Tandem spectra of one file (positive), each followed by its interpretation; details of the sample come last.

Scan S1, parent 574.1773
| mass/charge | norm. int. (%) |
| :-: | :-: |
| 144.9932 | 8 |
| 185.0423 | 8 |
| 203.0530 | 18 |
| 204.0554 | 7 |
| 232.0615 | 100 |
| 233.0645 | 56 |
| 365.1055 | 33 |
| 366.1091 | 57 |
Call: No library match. Tentative formulas, best first: C32H27F3N3O2S+ 0.48. It comes off at 1.4 min.

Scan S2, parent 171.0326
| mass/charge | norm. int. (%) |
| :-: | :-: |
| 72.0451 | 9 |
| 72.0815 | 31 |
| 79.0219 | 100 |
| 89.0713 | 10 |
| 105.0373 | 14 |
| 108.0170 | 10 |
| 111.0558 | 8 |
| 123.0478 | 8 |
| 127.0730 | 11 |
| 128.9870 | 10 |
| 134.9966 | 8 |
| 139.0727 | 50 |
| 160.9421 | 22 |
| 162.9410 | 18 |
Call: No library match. Formula: undetermined. Small ions: 111.0558 C5H7N2O+. It comes off at 1.4 min.

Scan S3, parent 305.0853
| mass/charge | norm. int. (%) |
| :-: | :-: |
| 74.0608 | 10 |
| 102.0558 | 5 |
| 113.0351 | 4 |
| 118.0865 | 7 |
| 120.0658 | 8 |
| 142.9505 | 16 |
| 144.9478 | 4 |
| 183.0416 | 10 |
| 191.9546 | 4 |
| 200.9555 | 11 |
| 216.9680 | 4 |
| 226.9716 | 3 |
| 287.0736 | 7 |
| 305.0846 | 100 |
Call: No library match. Formula: undetermined. Small ions: 120.0658 C4H10NO3+, 118.0865 C5H12NO2+, 113.0351 C4H5N2O2+, 102.0558 C4H8NO2+, 74.0608 C3H8NO+. It comes off at 1.6 min.

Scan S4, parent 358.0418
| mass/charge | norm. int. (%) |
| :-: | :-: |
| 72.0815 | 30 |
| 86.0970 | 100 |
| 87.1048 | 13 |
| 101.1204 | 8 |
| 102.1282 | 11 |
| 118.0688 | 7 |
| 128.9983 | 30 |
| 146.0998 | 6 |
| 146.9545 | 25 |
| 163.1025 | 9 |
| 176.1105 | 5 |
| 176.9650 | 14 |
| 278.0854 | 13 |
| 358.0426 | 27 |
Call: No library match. Tentative formulas, best first: C16H18Cl2NO2S+ 0.10. Neutral losses: SO3 to 278.0854. Small ions: 102.1282 C6H16N+, 86.0970 C5H12N+, 72.0815 C4H10N+. Possible markers: 86.0970 (leucine or isoleucine immonium). It comes off at 1.6 min.

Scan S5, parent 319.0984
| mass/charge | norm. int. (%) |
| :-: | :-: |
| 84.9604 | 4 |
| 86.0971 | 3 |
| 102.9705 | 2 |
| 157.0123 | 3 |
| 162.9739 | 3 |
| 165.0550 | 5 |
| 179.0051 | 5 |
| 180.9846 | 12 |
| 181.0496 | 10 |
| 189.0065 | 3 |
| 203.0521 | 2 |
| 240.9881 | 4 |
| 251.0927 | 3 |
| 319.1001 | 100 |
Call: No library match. Formula: undetermined. Small ions: 86.0971 C5H12N+. Possible markers: 86.0971 (leucine or isoleucine immonium). It comes off at 1.5 min.

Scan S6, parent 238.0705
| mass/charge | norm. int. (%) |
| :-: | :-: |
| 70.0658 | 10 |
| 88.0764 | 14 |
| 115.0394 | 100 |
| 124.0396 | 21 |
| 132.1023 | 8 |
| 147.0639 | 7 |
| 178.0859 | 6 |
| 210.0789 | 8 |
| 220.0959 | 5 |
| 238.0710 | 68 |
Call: Tentative composition C11H12NO5+. This ion alone may not settle the call. It comes off at 1.3 min.
Annotated peaks: 70.0658 = C4H8N+; 115.0394 = C5H7O3+; 124.0396 = C6H6NO2+; 238.0710 = C11H12NO5+ (precursor)

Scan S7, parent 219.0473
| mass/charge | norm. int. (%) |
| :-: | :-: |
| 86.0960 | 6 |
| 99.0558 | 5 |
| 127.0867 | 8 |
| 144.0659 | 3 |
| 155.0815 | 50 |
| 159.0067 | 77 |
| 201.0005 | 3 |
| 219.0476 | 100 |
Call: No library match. Formula: undetermined. It comes off at 1.6 min.

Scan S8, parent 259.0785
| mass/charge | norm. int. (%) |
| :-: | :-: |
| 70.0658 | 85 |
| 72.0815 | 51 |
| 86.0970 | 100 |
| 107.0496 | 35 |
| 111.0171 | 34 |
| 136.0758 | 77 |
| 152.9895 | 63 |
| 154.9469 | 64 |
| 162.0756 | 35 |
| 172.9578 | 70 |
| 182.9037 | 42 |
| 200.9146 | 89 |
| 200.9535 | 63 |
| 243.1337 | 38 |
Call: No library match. Formula: undetermined. Small ions: 136.0758 C8H10NO+, 107.0496 C7H7O+. Possible markers: 136.0758 (tyrosine immonium). It comes off at 1.4 min.

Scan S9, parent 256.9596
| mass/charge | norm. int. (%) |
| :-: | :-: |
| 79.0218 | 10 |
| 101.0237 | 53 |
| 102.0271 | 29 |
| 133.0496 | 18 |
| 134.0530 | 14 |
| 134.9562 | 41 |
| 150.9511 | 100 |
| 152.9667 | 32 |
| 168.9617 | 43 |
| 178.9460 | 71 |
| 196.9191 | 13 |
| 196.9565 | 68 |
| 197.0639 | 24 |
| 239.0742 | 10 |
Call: Reads as inorganic or metal-containing ion. It comes off at 1.7 min.

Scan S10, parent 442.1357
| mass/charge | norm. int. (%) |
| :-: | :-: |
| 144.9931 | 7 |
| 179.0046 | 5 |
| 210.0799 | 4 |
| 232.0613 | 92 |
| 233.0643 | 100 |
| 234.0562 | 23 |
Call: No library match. Formula: undetermined. It comes off at 1.4 min.

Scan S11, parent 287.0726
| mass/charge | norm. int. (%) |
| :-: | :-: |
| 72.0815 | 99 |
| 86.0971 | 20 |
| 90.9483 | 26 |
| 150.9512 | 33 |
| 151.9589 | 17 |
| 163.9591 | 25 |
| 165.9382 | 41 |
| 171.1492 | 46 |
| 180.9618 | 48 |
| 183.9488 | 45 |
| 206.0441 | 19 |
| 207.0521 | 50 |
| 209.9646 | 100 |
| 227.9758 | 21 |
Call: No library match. Formula: undetermined. Small ions: 86.0971 C5H12N+, 72.0815 C4H10N+. Possible markers: 86.0971 (leucine or isoleucine immonium). It comes off at 1.4 min.

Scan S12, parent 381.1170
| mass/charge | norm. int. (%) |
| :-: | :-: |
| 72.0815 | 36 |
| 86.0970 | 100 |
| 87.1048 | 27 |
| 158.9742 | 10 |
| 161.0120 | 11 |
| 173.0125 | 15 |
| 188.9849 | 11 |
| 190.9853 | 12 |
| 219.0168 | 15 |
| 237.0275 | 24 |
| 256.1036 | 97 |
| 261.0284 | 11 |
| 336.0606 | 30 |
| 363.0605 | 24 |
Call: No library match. Tentative formulas, best first: C12H22N4O8P+ 0.15. Neutral losses: C2H7N to 336.0606. Small ions: 86.0970 C5H12N+, 72.0815 C4H10N+. Possible markers: 86.0970 (leucine or isoleucine immonium). It comes off at 1.5 min.

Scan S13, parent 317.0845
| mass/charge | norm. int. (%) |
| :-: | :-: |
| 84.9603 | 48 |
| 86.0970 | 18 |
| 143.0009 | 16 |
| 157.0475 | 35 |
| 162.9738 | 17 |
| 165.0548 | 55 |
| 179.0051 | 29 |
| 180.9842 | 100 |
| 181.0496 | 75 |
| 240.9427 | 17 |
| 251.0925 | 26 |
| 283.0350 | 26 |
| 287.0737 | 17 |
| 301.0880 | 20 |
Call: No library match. Formula: undetermined. Neutral losses: CH2O to 287.0737. Small ions: 86.0970 C5H12N+. Possible markers: 86.0970 (leucine or isoleucine immonium). It comes off at 1.5 min.

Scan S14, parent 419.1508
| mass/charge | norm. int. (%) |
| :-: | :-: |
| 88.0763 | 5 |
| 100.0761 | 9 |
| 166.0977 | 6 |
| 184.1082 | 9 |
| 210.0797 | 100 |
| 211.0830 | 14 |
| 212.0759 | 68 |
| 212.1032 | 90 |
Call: The ion at 210.0797 would be the monomer if this is a proton-bound dimer. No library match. Formula: undetermined. Small ions: 166.0977 C8H12N3O+, 100.0761 C5H10NO+. It comes off at 1.3 min.

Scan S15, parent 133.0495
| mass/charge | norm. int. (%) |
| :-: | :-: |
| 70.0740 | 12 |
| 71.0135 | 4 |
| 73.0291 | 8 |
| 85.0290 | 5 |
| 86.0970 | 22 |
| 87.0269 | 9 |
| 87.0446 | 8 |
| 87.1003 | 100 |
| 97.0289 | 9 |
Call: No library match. Formula: undetermined. Small ions: 87.0446 C4H7O2+, 73.0291 C3H5O2+. It comes off at 1.6 min.

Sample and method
Organism listed for the study: Streptomyces
Acquired on: Q Exactive
Sample: genotype: wild type; extract: methanol
Project: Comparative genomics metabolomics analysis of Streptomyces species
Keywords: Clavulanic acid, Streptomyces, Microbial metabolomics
